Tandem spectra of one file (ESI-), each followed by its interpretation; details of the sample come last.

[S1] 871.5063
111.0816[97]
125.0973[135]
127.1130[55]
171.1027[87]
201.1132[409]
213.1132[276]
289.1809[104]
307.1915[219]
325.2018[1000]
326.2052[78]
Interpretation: Small ions: 127.1130 C8H15O-, 125.0973 C8H13O-, 111.0816 C7H11O-. Energy setting: 27.5.

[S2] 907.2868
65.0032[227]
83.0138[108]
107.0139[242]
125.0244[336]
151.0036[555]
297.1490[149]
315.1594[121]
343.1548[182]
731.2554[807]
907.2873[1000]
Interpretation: Precursor loses C6H8O6 to 731.2554. Small ions: 125.0244 C6H5O3-, 83.0138 C4H3O2-. Energy setting: 27.5.

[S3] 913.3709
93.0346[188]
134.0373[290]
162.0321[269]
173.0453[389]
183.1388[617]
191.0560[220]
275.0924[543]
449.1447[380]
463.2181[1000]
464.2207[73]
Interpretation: Small ions: 93.0346 C6H5O-. Energy setting: 27.5.

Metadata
Source given for the study: Broussonetia papyrifera
MS platform: Q Exactive
Dataset: Reference metabolome of Broussonetia papyrifera, several tissues, redundant spectra removed
